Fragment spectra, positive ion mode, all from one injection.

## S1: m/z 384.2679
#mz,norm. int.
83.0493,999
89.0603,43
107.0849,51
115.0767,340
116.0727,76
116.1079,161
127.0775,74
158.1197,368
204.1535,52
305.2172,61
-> By mass alone: 107.0849 C8H11+, 83.0493 C5H7O+. RT 3.2 min.

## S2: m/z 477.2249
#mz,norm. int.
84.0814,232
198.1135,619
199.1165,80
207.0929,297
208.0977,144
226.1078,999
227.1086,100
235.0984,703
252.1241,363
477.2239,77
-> Ion C25H29N6O4+, likely [M+H]+ of C25H28N6O4; structure open. RT 3.8 min.
Structure candidates for C25H28N6O4 [M+H]+, most likely first: 0.13 O=C(O)CCCC(=O)NC1(C(=O)NCc2ccc(-c3ccccc3-c3nn[nH]n3)cc2)CCCC1 (in silico); 0.87 something else
Assigned peaks: 84.0814 C5H10N+; 235.0984 C14H11N4+; 252.1241 C14H14N5+; 477.2239 C25H29N6O4+ precursor

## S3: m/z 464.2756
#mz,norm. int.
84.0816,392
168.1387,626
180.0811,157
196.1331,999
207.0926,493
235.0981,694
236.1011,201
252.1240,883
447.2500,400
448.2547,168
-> [M+NH4]+ of C25H30N6O2, probably CCCCC(=O)NC1(C(=O)NCc2ccc(-c3ccccc3-c3nn[nH]n3)cc2)CCCC1. RT 4.6 min.
Structure candidates for C25H30N6O2 [M+NH4]+, most likely first: 0.73 CCCCC(=O)NC1(C(=O)NCc2ccc(-c3ccccc3-c3nn[nH]n3)cc2)CCCC1; 0.27 something else
Assigned peaks: 84.0816 C5H10N+; 168.1387 C10H18NO+ (piece *C1(NC(=O)CCCC)CCCC1); 180.0811 C13H10N+; 196.1331 C11H18NO2+ (piece *C(=O)C1(NC(=O)CCCC)CCCC1); 207.0926 C14H11N2+; 235.0981 C14H11N4+ (piece *Cc1ccc(-c2ccccc2-c2nn[nH]n2)cc1); 252.1240 C14H14N5+ (piece *NCc1ccc(-c2ccccc2-c2nn[nH]n2)cc1); 447.2500 C25H31N6O2+

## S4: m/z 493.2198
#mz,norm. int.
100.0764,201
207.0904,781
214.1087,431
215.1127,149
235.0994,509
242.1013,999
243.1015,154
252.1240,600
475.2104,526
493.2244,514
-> Mass differences fit H2O to 475.2104. By mass alone: 100.0764 C5H10NO+. RT 3.4 min.

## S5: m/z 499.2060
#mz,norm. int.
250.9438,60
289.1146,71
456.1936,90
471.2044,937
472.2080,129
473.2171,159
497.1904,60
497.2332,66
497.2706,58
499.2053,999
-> Tentative composition C25H28N6NaO4+. This ion alone may not settle the call. RT 3.8 min.

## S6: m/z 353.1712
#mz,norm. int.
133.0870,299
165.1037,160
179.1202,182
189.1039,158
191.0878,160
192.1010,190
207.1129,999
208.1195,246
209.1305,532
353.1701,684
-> Mass differences fit C6H10O4 to 207.1129. RT 3.2 min.

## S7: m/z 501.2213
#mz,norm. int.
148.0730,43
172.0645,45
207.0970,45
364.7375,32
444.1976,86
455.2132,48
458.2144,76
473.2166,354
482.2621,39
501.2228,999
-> Tentative composition C25H30N6NaO4+. This scan alone may not settle the call. RT 3.4 min.

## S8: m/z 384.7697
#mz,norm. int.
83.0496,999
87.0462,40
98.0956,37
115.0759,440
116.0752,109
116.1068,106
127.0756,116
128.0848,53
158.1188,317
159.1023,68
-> By mass alone: 127.0756 C7H11O2+, 115.0759 C6H11O2+, 83.0496 C5H7O+. RT 3.3 min.

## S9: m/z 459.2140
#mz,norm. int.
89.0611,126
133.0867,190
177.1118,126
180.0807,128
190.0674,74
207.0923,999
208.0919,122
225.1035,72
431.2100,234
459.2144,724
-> By mass alone: 133.0867 C6H13O3+. Possible markers: 133.0867 (polyethylene glycol unit). RT 3.9 min.

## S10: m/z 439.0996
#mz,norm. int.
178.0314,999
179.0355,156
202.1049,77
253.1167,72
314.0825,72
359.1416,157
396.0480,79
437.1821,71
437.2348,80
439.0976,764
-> Tentative composition C19H23N2O6S2+. RT 3.1 min.
Structure candidates for C19H22N2O6S2 [M+H]+, most likely first: 0.08 CN(C)CCN1C(=O)C(OS(=O)(=O)O)C(c2ccc(O)cc2)Sc2ccccc21 (in silico); 0.05 CN(C)CCN1C(=O)C(O)C(c2ccc(OS(=O)(=O)O)cc2)Sc2ccccc21 (in silico); 0.87 something else
Assigned peaks: 178.0314 C9H8NOS+; 253.1167 C12H17N2O4+; 314.0825 C17H16NO3S+; 359.1416 C19H23N2O3S+; 439.0976 C19H23N2O6S2+ precursor

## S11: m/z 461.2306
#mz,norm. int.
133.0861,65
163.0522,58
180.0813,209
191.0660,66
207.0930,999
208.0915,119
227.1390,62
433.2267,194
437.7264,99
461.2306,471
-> Tentative composition C25H29N6O3+. RT 3.4 min.

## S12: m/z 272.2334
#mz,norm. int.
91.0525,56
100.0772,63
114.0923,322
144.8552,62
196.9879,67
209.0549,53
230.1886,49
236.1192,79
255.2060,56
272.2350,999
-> Mass differences fit NH3 to 255.2060. RT 2.3 min.

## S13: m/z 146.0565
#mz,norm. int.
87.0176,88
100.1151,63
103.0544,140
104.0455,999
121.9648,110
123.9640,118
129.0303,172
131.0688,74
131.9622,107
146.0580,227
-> Mass differences fit NH3 to 129.0303, C2H2O to 104.0455. Ranked ion formulas (unconfirmed): C4H8N3O3+, score 0.41. RT 8.9 min.

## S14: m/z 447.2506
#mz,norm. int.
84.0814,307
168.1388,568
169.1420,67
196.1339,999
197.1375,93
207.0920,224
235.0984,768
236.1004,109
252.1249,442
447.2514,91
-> [M+H]+ of C25H30N6O2, probably CCCCC(=O)NC1(C(=O)NCc2ccc(-c3ccccc3-c3nn[nH]n3)cc2)CCCC1. RT 4.6 min.
Structure candidates for C25H30N6O2 [M+H]+, most likely first: 0.74 CCCCC(=O)NC1(C(=O)NCc2ccc(-c3ccccc3-c3nn[nH]n3)cc2)CCCC1; 0.26 something else
Assigned peaks: 84.0814 C5H10N+; 168.1388 C10H18NO+ (piece *C1(NC(=O)CCCC)CCCC1); 196.1339 C11H18NO2+ (piece *C(=O)C1(NC(=O)CCCC)CCCC1); 207.0920 C14H11N2+; 235.0984 C14H11N4+ (piece *Cc1ccc(-c2ccccc2-c2nn[nH]n2)cc1); 252.1249 C14H14N5+ (piece *NCc1ccc(-c2ccccc2-c2nn[nH]n2)cc1); 447.2514 C25H31N6O2+ precursor

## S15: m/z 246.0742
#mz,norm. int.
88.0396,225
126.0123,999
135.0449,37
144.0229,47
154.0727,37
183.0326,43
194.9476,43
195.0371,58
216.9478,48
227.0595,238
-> Probably not a sample metabolite as such: iron adduct ion, FeC10H22OS+. RT 2.1 min.

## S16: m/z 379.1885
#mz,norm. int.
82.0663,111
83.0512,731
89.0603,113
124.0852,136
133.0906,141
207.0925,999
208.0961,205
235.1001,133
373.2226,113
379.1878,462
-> By mass alone: 89.0603 C4H9O2+. RT 3.4 min.

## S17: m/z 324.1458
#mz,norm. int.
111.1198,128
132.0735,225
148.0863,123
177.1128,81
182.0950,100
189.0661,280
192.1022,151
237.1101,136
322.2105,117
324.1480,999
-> Mass differences fit C5H8O4 to 192.1022. By mass alone: 148.0863 C8H10N3+. RT 2.6 min.

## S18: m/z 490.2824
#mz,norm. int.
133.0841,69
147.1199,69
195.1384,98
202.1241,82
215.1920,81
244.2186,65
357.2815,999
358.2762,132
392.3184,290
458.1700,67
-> Ion C24H44NO7S+, likely [M+NH4]+ of C24H40O7S; structure open. RT 4.6 min.
Structure candidates for C24H40O7S [M+NH4]+, most likely first: 0.14 Ursodeoxycholic acid 3-sulfate, CC(CCC(=O)O)C1CCC2C3C(O)CC4CC(OS(=O)(=O)O)CCC4(C)C3CCC12C; 0.86 something else
Assigned peaks: 147.1199 C8H19S+; 195.1384 C12H19O2+; 357.2815 C21H41O2S+; 358.2762 C20H40NO2S+

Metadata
Sample origin: Homo sapiens
Instrument: maXis impact HD
Extract: 90% ethanol-water
Method: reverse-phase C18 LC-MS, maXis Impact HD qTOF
Material: stool (fecal swab)
Data set: American Gut Phase 1 - Metabolomics
Accession: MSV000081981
